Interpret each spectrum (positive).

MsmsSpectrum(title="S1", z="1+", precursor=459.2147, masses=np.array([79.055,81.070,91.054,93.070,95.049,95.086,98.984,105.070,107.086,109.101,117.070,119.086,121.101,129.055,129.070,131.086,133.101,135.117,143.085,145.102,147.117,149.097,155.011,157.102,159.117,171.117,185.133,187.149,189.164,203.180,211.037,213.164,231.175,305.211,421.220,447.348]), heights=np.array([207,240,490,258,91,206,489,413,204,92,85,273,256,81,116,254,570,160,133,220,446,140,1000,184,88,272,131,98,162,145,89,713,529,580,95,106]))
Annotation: A weak lead: LPG 16:4, C22H37O9P, [M+H-H2O]+. Estimated probability 0.54. Retention time: 528 s.
Peak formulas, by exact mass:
79.055 = C6H7+
81.070 = C6H9+
91.054 = C7H7+
93.070 = C7H9+
95.049 = C6H7O+
95.086 = C7H11+
98.984 = H4O4P+
105.070 = C8H9+
107.086 = C8H11+
109.101 = C8H13+
117.070 = C9H9+
119.086 = C9H11+
121.101 = C9H13+
129.055 = C6H9O3+
129.070 = C10H9+
131.086 = C10H11+
133.101 = C10H13+
135.117 = C10H15+
143.085 = C11H11+
145.102 = C11H13+
147.117 = C11H15+
149.097 = C10H13O+
155.011 = C3H8O5P+
157.102 = C12H13+
159.117 = C12H15+
171.117 = C13H15+
185.133 = C14H17+
187.149 = C14H19+
189.164 = C14H21+
203.180 = C15H23+
211.037 = C6H12O6P+
213.164 = C16H21+
231.175 = C16H23O+
305.211 = C19H29O3+ (loss of C3H7O5P)

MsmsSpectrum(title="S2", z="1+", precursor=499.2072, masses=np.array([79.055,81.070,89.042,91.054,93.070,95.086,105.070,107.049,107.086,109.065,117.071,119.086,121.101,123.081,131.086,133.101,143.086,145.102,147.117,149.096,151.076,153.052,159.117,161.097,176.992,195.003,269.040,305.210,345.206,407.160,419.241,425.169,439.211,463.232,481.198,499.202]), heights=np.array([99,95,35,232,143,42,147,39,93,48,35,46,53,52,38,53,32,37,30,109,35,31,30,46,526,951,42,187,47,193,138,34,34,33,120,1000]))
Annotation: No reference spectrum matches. Candidate ion formulas, none certain: C22H37NaO9P+ (score 0.28, explains 94%). Neutral losses: HPO3 to 419.241. Low-mass fragments fit 149.096 C10H13O+, 133.101 C10H13+, 123.081 C8H11O+, 121.101 C9H13+, 109.065 C7H9O+, 107.086 C8H11+, 105.070 C8H9+, 93.070 C7H9+, 91.054 C7H7+, 81.070 C6H9+, 79.055 C6H7+. Retention time: 528 s.

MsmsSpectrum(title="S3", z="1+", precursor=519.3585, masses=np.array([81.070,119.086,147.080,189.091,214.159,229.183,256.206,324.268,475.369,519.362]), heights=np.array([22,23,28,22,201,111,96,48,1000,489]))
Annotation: Likely formula C33H46N2O3 ([M+H]+, ion C33H47N2O3+). Estimated probability 0.73. Retention time: 530 s.
Peak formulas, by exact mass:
214.159 = C15H20N+
229.183 = C16H23N+•
256.206 = C18H26N+
324.268 = C23H34N+ (loss of C10H13NO3)
475.369 = C32H47N2O+ (loss of CO2)
519.362 = C33H47N2O3+ precursor

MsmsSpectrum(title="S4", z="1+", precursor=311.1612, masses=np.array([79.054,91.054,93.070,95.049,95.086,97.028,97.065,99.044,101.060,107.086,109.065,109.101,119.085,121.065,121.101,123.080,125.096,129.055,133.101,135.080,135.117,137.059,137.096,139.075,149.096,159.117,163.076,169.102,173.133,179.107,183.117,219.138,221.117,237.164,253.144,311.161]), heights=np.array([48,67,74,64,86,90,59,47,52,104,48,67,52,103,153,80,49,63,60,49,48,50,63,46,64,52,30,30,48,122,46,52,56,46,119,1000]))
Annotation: Tentative composition C18H24NaO3+. This ion alone may not settle the call. Estimated probability 0.83. Retention time: 532 s.
Peak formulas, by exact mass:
79.054 = C6H7+
91.054 = C7H7+
93.070 = C7H9+
95.049 = C6H7O+
95.086 = C7H11+
97.028 = C5H5O2+
97.065 = C6H9O+
99.044 = C5H7O2+
101.060 = C5H9O2+
107.086 = C8H11+
109.065 = C7H9O+
109.101 = C8H13+
119.085 = C9H11+ (loss of C9H13NaO3)
121.065 = C8H9O+ (loss of C10H15NaO2)
121.101 = C9H13+ (loss of C9H11NaO3)
123.080 = C8H11O+ (loss of C10H13NaO2)
125.096 = C8H13O+ (loss of C10H11NaO2)
129.055 = C6H9O3+ (loss of C12H15Na)
133.101 = C10H13+ (loss of C8H11NaO3)
135.080 = C9H11O+ (loss of C9H13NaO2)
135.117 = C10H15+ (loss of C8H9NaO3)
137.059 = C8H9O2+ (loss of C10H15NaO)
137.096 = C9H13O+ (loss of C9H11NaO2)
139.075 = C8H11O2+ (loss of C10H13NaO)
149.096 = C10H13O+ (loss of C8H11NaO2)
159.117 = C12H15+ (loss of C6H9NaO3)
163.076 = C10H11O2+ (loss of C8H13NaO)
169.102 = C13H13+ (loss of C5H11NaO3)
173.133 = C13H17+ (loss of C5H7NaO3)
179.107 = C11H15O2+ (loss of C7H9NaO)
183.117 = C14H15+ (loss of C4H9NaO3)
219.138 = C14H19O2+ (loss of C4H5NaO)
221.117 = C13H17O3+ (loss of C5H7Na)
237.164 = C18H21+ (loss of H3NaO3)
311.161 = C18H24NaO3+ precursor

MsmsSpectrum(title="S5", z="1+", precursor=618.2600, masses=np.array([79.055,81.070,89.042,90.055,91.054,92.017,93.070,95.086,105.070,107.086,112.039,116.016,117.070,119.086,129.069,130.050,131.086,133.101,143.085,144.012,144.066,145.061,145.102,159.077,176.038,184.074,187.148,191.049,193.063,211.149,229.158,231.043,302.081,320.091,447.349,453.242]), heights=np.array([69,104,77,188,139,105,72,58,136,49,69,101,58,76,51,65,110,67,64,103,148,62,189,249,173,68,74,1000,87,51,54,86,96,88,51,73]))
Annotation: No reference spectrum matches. Formula: undetermined. Low-mass fragments fit 159.077 C6H11N2O3+, 145.102 C11H13+, 145.061 C5H9N2O3+, 144.066 C6H10NO3+, 143.085 C11H11+, 133.101 C10H13+, 131.086 C10H11+, 130.050 C5H8NO3+, 119.086 C9H11+, 117.070 C9H9+, 112.039 C5H6NO2+, 105.070 C8H9+, 95.086 C7H11+, 93.070 C7H9+, 91.054 C7H7+, 90.055 C3H8NO2+, 81.070 C6H9+, 79.055 C6H7+. Retention time: 532 s.

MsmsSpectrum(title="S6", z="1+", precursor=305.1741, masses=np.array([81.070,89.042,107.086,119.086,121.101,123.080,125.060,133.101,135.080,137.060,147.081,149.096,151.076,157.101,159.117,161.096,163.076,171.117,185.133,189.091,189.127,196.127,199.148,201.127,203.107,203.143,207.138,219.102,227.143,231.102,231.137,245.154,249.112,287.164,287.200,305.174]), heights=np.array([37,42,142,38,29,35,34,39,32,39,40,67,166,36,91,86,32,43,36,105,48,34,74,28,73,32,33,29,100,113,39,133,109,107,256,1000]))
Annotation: Composition C18H25O4+; not identified further. Estimated probability 1.00. Retention time: 533 s.
Peak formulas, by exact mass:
81.070 = C6H9+
107.086 = C8H11+ (loss of C10H14O4)
119.086 = C9H11+ (loss of C9H14O4)
121.101 = C9H13+ (loss of C9H12O4)
123.080 = C8H11O+ (loss of C10H14O3)
125.060 = C7H9O2+ (loss of C11H16O2)
133.101 = C10H13+ (loss of C8H12O4)
135.080 = C9H11O+ (loss of C9H14O3)
137.060 = C8H9O2+ (loss of C10H16O2)
147.081 = C10H11O+ (loss of C8H14O3)
149.096 = C10H13O+ (loss of C8H12O3)
151.076 = C9H11O2+ (loss of C9H14O2)
157.101 = C12H13+ (loss of C6H12O4)
159.117 = C12H15+ (loss of C6H10O4)
161.096 = C11H13O+ (loss of C7H12O3)
163.076 = C10H11O2+ (loss of C8H14O2)
171.117 = C13H15+ (loss of C5H10O4)
185.133 = C14H17+ (loss of C4H8O4)
189.091 = C12H13O2+ (loss of C6H12O2)
189.127 = C13H17O+ (loss of C5H8O3)
199.148 = C15H19+ (loss of C3H6O4)
201.127 = C14H17O+ (loss of C4H8O3)
203.107 = C13H15O2+ (loss of C5H10O2)
203.143 = C14H19O+ (loss of C4H6O3)
207.138 = C13H19O2+ (loss of C5H6O2)
219.102 = C13H15O3+ (loss of C5H10O)
227.143 = C16H19O+ (loss of C2H6O3)
231.102 = C14H15O3+ (loss of C4H10O)
231.137 = C15H19O2+ (loss of C3H6O2)
245.154 = C16H21O2+ (loss of C2H4O2)
249.112 = C14H17O4+ (loss of C4H8)
287.164 = C18H23O3+ (loss of H2O)
305.174 = C18H25O4+ precursor

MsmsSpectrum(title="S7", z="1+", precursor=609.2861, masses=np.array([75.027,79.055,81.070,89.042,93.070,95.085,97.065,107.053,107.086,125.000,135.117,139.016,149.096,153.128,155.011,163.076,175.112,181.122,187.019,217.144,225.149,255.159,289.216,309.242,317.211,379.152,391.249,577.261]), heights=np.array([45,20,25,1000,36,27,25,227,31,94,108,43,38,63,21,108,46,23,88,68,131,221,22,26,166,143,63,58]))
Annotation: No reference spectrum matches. Formula: undetermined. Low-mass fragments fit 153.128 C10H17O+, 135.117 C10H15+. Retention time: 534 s.

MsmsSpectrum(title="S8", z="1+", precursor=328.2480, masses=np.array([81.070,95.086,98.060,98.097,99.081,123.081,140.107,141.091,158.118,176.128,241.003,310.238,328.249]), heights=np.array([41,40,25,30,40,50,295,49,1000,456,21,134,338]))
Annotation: Likely CC(C)CC1NC(=O)CCCCCCCC(C)OC(=O)CC1O or a close isomer (C18H33NO4, [M+H]+). Estimated probability 0.77. Retention time: 534 s.
Candidates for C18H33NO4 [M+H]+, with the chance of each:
CC(C)CC1NC(=O)CCCCCCCC(C)OC(=O)CC1O, p=0.32
not listed, p=0.68
Peak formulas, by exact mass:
81.070 = C6H9+
95.086 = C7H11+
99.081 = C6H11O+
123.081 = C8H11O+
140.107 = C8H14NO+ (loss of C10H20O3)
141.091 = C8H13O2+ (loss of C10H21NO2)
158.118 = C8H16NO2+ (loss of C10H18O2)
176.128 = C8H18NO3+ (loss of C10H16O)
310.238 = C18H32NO3+ (loss of H2O)
328.249 = C18H34NO4+ precursor

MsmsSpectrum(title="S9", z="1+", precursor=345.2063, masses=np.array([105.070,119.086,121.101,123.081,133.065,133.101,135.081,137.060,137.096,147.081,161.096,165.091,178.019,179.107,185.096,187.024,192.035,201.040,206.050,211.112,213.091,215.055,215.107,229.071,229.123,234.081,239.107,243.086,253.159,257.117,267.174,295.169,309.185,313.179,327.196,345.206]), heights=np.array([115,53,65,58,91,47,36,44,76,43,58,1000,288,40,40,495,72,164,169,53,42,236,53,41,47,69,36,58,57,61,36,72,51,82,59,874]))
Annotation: Composition C21H29O4+; not identified further. Retention time: 535 s.

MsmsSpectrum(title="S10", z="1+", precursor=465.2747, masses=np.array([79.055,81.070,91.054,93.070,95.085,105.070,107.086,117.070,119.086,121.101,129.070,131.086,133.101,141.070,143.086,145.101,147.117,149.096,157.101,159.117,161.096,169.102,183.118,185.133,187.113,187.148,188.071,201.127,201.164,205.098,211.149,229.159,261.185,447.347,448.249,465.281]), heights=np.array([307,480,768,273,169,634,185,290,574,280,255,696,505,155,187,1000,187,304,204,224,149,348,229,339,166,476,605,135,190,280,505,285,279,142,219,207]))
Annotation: Tentative composition C28H37N2O4+. Estimated probability 0.65. Retention time: 538 s.
Peak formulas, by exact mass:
79.055 = C6H7+
81.070 = C6H9+
91.054 = C7H7+
93.070 = C7H9+
95.085 = C7H11+
105.070 = C8H9+
107.086 = C8H11+
117.070 = C9H9+
119.086 = C9H11+
121.101 = C9H13+
129.070 = C10H9+
131.086 = C10H11+
133.101 = C10H13+
141.070 = C11H9+
143.086 = C11H11+
145.101 = C11H13+
147.117 = C11H15+
149.096 = C10H13O+
157.101 = C12H13+
159.117 = C12H15+
161.096 = C11H13O+
169.102 = C13H13+
183.118 = C14H15+
185.133 = C14H17+
187.113 = C13H15O+
187.148 = C14H19+
188.071 = C11H10NO2+
201.127 = C14H17O+
201.164 = C15H21+
205.098 = C11H13N2O2+
211.149 = C16H19+
229.159 = C16H21O+
261.185 = C17H25O2+
448.249 = C28H34NO4+ (loss of NH3)
465.281 = C28H37N2O4+ precursor

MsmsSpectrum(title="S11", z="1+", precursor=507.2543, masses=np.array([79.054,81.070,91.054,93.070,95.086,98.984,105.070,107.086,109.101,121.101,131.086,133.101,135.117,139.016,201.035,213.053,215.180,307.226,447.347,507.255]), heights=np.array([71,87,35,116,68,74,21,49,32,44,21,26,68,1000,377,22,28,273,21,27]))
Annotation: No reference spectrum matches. Formula: undetermined. Low-mass fragments fit 135.117 C10H15+, 95.086 C7H11+, 93.070 C7H9+, 81.070 C6H9+, 79.054 C6H7+. Retention time: 539 s.

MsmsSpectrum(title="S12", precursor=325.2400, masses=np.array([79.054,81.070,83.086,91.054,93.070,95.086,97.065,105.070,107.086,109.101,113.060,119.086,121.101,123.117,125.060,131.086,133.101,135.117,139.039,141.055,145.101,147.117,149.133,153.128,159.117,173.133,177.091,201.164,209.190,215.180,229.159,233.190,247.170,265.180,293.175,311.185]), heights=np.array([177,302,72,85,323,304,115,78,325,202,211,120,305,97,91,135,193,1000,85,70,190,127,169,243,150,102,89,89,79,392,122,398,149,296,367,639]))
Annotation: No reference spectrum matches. Formula: undetermined. Low-mass fragments fit 149.133 C11H17+, 147.117 C11H15+, 135.117 C10H15+, 133.101 C10H13+, 125.060 C7H9O2+, 123.117 C9H15+, 121.101 C9H13+, 119.086 C9H11+, 113.060 C6H9O2+, 109.101 C8H13+, 107.086 C8H11+, 105.070 C8H9+, 97.065 C6H9O+, 95.086 C7H11+, 93.070 C7H9+, 91.054 C7H7+, 83.086 C6H11+, 81.070 C6H9+, 79.054 C6H7+. Retention time: 545 s.

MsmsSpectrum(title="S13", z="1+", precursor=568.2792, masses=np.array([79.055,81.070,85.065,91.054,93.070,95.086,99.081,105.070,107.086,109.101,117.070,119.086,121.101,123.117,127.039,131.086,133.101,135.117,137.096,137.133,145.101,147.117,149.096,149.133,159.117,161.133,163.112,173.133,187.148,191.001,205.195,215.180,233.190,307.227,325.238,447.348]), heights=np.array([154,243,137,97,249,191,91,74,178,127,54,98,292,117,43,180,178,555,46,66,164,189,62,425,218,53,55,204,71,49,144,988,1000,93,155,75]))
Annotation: A weak lead: SQMG 16:3, C25H42O11S, [M+NH4]+. Estimated probability 0.73. Retention time: 545 s.
Peak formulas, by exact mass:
79.055 = C6H7+
81.070 = C6H9+
85.065 = C5H9O+
91.054 = C7H7+
93.070 = C7H9+
95.086 = C7H11+
99.081 = C6H11O+
105.070 = C8H9+
107.086 = C8H11+
109.101 = C8H13+
117.070 = C9H9+
119.086 = C9H11+
121.101 = C9H13+
123.117 = C9H15+
127.039 = C6H7O3+
131.086 = C10H11+
133.101 = C10H13+
135.117 = C10H15+
137.096 = C9H13O+
137.133 = C10H17+
145.101 = C11H13+
147.117 = C11H15+
149.096 = C10H13O+
149.133 = C11H17+
159.117 = C12H15+
161.133 = C12H17+
163.112 = C11H15O+
173.133 = C13H17+
187.148 = C14H19+
191.001 = C6H7O5S+
205.195 = C15H25+
215.180 = C16H23+
233.190 = C16H25O+
307.227 = C19H31O3+
325.238 = C19H33O4+

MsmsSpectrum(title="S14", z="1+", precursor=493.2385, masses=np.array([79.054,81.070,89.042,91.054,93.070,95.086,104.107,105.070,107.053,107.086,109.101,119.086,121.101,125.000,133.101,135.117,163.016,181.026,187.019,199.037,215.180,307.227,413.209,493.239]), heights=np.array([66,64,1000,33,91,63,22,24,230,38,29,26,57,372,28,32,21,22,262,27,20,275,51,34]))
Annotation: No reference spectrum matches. Formula: undetermined. Low-mass fragments fit 121.101 C9H13+, 95.086 C7H11+, 93.070 C7H9+, 81.070 C6H9+, 79.054 C6H7+. Retention time: 550 s.

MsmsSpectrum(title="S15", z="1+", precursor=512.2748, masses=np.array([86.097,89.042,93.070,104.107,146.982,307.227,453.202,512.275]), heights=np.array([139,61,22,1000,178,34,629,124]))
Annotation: A weak lead: LPC 16:3, C24H44NO7P, [M+Na]+. Estimated probability 0.52. Retention time: 552 s.
Peak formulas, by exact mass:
86.097 = C5H12N+
104.107 = C5H14NO+
146.982 = C2H5NaO4P+
453.202 = C21H35NaO7P+ (loss of C3H9N)
512.275 = C24H44NNaO7P+ precursor

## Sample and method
Organism or sample type: Pseudo-nitzschia delicatissima
Instrument: Q-Exactive
Preparation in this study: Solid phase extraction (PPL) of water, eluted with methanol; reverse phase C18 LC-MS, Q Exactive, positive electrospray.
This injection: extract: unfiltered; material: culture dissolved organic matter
Study: Pseudonitzschia Metabolomes
MassIVE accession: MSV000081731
